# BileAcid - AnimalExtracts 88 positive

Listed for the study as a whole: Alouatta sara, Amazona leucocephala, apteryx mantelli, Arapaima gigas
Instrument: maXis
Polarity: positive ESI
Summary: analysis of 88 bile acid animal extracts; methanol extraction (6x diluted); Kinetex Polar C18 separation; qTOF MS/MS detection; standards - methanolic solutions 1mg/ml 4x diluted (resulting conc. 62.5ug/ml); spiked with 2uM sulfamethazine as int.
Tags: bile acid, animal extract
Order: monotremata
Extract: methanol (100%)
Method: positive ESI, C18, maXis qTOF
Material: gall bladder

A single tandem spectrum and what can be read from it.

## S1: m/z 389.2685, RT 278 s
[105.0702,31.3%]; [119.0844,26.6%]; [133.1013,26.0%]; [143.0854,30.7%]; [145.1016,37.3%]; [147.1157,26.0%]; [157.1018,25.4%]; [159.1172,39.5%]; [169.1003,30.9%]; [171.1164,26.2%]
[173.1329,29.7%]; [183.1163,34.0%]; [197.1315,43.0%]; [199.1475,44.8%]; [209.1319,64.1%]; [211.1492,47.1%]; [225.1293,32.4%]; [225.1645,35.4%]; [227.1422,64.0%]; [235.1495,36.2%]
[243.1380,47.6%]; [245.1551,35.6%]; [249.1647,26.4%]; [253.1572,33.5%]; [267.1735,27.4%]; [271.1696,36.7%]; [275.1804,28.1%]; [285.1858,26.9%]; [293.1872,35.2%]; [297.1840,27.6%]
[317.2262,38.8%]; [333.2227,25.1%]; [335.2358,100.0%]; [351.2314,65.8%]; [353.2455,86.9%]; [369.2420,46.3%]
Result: Likely 7-Ketodeoxycholic acid, CC(CCC(=O)O)C1CCC2C3C(=O)CC4CC(O)CCC4(C)C3CC(O)C12C (C24H38O5, [M+H-H2O]+). Class: Steroids and steroid derivatives.
Possible structures (probability): 7-Ketodeoxycholic acid, CC(CCC(=O)O)C1CCC2C3C(=O)CC4CC(O)CCC4(C)C3CC(O)C12C as [M+H-H2O]+: 70%; 3alpha,12alpha-Dihydroxy-5beta-chola-7,14-dien-24-oic Acid, CC(CCC(=O)O)C1CC=C2C3=CCC4CC(O)CCC4(C)C3CC(O)C21C as [M+H]+: 7%; something else: 23%
Annotated peaks: 335.2358: C24H31O+ (3 H2O lost); 317.2262: C24H29+ (H8O4 lost); 271.1696: C18H23O2+ (C6H14O2 lost); 243.1380: C16H19O2+ (C8H18O2 lost); 227.1422: C16H19O+ (C8H18O3 lost); 225.1645: C17H21+ (C7H16O4 lost); 209.1319: C16H17+ (C8H20O4 lost); 199.1475: C15H19+ (C9H18O4 lost); 197.1315: C15H17+ (C9H20O4 lost); 183.1163: C14H15+; 173.1329: C13H17+; 171.1164: C13H15+; 169.1003: C13H13+; 159.1172: C12H15+; 157.1018: C12H13+; 145.1016: C11H13+; 143.0854: C11H11+; 133.1013: C10H13+; 105.0702: C8H9+
